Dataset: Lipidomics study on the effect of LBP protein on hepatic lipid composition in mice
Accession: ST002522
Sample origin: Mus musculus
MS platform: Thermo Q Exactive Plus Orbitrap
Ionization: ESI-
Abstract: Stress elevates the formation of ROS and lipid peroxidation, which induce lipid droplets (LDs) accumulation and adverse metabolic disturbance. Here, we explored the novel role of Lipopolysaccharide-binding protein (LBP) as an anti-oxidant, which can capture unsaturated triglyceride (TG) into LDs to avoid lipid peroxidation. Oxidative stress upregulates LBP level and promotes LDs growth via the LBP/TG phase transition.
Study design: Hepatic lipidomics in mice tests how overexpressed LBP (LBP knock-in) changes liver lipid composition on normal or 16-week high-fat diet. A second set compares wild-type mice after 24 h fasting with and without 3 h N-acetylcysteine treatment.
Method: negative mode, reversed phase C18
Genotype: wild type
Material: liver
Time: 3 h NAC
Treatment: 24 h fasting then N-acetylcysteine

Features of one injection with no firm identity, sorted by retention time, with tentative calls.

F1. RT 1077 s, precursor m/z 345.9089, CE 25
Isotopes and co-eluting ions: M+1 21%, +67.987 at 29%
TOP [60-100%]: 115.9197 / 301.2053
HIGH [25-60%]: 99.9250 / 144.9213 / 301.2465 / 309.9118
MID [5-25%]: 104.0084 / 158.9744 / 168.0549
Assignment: Reads as inorganic or metal-containing ion.

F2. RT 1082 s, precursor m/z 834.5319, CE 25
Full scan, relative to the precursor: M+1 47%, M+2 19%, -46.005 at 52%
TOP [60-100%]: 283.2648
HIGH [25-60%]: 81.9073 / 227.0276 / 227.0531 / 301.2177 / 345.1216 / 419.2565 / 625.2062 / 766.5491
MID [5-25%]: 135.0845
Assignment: The ion is C46H77NO10P-. Class: Glycerophospholipids. A better scan would help confirm this.
Peak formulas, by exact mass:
283.2648 C18H35O2-
301.2177 C20H29O2-
345.1216 C18H19NO6-•
419.2565 C21H40O6P-

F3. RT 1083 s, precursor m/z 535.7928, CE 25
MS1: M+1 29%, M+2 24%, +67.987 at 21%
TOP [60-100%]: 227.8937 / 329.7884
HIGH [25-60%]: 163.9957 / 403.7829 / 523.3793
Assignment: Reads as inorganic or metal-containing ion.

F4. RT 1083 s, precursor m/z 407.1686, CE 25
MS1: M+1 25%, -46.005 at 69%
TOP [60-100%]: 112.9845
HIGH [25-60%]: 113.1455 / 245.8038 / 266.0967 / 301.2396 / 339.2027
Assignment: The ion is C19H26F3O6-. This ion alone may not settle the call.

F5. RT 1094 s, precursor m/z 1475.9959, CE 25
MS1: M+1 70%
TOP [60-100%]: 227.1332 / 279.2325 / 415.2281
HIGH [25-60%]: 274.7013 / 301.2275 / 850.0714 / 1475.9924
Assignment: Best ion formula, uncertain: C83H145O17P2-.
Peak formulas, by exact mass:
279.2325 C18H31O2-
415.2281 C28H31O3-
1475.9924 C83H145O17P2- precursor

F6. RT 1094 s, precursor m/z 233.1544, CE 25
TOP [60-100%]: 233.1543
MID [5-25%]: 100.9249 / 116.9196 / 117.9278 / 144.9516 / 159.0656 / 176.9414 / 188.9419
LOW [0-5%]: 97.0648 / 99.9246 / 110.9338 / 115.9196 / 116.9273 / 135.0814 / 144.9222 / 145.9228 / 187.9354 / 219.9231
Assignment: Reads as inorganic or metal-containing ion. A better scan would help confirm this. The spectrum may be mixed.

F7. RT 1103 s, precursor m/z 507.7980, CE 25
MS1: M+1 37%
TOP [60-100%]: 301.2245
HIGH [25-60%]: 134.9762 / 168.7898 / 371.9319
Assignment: Reads as inorganic or metal-containing ion.

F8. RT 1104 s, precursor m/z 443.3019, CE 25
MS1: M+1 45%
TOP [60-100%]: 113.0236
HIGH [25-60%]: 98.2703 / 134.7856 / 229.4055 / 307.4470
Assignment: Best ion formula, uncertain: C24H43O7-. A better scan would help confirm this. Some main peaks are unassigned, so the spectrum may be mixed.

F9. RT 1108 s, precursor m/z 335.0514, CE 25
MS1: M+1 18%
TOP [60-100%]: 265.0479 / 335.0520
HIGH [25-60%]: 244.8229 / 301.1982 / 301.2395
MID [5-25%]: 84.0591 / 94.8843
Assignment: Bisphenol AF, Oc1ccc(C(c2ccc(O)cc2)(C(F)(F)F)C(F)(F)F)cc1 or a close isomer (C15H10F6O2, [M-H]-).

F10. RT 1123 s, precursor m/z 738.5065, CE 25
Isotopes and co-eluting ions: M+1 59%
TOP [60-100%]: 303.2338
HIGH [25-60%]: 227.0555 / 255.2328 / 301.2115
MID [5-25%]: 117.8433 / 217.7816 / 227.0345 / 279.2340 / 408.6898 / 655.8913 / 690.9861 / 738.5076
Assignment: Best ion formula, uncertain: C41H73NO8P-.

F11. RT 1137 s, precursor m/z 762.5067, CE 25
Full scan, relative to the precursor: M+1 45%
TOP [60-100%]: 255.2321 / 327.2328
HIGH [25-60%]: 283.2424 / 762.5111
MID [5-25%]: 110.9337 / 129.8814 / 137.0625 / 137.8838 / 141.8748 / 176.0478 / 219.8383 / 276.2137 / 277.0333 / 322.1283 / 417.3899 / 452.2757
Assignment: Probably PE 38:6, C43H74NO8P, as [M-H]-.
Peak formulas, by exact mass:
176.0478 C6H11NO3P-
255.2321 C16H31O2-
283.2424 C21H31-
327.2328 C22H31O2-
762.5111 C43H73NO8P- precursor

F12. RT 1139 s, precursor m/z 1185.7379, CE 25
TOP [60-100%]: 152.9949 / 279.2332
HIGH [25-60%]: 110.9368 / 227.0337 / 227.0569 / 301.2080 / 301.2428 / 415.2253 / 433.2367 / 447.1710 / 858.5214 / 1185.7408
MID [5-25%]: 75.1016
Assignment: Best ion formula, uncertain: C63H111O16P2-. A better scan would help confirm this.
Structure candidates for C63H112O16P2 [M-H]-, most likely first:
CCCCCC=CCC=CCCCCCCCC(=O)OCC(O)COP(=O)(O)OCC(O)COP(=O)(O)OCC(COC(=O)CCCCCCCC=CCC=CCCCCC)OC(=O)CCCCCCCC=CCC=CCCCCC: 18%
1,2,2'-trilinoleoyl-,1'-monolysocardiolipin, CCCCCC=CCC=CCCCCCCCC(=O)OCC(COP(=O)(O)OCC(O)COP(=O)(O)OCC(CO)OC(=O)CCCCCCCC=CCC=CCCCCC)OC(=O)CCCCCCCC=CCC=CCCCCC: 4%
other: 78%
Peak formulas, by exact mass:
152.9949 C3H6O5P-
227.0569 C10H11O6-
279.2332 C18H31O2-
415.2253 C21H36O6P-
433.2367 C21H38O7P-
1185.7408 C63H111O16P2- precursor

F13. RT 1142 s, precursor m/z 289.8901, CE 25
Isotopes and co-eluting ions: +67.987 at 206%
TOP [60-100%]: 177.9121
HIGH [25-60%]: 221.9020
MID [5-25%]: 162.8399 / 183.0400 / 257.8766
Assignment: Reads as inorganic or metal-containing ion.

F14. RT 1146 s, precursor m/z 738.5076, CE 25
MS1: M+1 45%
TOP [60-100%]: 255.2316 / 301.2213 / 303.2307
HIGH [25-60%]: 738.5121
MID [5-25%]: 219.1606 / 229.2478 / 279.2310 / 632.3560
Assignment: The ion is C41H73NO8P-. A better scan would help confirm this.

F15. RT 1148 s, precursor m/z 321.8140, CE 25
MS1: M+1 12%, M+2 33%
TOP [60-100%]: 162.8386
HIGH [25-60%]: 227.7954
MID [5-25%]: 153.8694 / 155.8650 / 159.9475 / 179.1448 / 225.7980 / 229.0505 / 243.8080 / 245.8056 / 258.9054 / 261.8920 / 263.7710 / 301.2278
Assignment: Reads as inorganic or metal-containing ion.

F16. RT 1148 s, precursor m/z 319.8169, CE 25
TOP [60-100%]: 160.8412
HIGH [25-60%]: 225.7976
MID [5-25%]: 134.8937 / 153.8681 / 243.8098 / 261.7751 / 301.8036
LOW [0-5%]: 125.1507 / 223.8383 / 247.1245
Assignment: Reads as inorganic or metal-containing ion.

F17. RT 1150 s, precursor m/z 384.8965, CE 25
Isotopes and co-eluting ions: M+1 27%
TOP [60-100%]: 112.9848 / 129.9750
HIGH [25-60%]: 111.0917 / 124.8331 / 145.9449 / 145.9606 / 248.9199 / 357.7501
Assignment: Reads as inorganic or metal-containing ion.

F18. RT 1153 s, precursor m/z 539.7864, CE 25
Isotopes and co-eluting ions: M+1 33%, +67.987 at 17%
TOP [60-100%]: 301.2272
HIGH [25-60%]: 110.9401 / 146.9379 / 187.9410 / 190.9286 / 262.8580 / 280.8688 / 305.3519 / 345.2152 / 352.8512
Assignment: Reads as inorganic or metal-containing ion.

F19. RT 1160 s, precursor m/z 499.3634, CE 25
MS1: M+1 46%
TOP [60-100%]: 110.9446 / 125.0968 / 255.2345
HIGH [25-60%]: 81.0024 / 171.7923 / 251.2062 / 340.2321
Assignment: The ion is C28H51O7-. A better scan would help confirm this. Some main peaks are unassigned, so the spectrum may be mixed.

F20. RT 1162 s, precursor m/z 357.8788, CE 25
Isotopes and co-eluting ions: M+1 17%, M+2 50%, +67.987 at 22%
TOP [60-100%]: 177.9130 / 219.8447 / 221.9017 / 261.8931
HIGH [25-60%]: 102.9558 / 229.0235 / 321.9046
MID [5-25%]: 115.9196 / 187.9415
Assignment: Reads as inorganic or metal-containing ion.

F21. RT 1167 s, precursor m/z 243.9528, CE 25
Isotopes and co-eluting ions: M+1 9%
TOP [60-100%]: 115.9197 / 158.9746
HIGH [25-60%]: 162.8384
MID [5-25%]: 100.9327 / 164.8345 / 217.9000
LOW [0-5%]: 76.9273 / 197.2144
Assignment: Reads as inorganic or metal-containing ion.

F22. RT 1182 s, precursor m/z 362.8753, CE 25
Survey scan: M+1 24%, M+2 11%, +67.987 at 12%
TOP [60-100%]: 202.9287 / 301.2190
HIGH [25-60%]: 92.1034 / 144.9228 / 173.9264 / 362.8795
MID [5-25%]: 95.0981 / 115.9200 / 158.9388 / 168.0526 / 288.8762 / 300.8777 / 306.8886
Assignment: Reads as inorganic or metal-containing ion.

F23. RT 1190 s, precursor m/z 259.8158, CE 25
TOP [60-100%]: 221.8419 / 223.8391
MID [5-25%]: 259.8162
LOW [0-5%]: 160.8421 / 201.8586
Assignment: Reads as inorganic or metal-containing ion.

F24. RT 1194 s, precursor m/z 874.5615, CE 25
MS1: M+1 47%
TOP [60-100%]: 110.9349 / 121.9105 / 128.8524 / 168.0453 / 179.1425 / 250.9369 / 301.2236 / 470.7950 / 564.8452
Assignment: Best ion formula, uncertain: C49H81NO10P-. Some main peaks are unassigned, so the spectrum may be mixed.

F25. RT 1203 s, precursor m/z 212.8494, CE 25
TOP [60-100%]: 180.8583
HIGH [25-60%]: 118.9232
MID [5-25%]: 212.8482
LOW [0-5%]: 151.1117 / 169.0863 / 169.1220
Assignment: Reads as inorganic or metal-containing ion. The spectrum may be mixed.
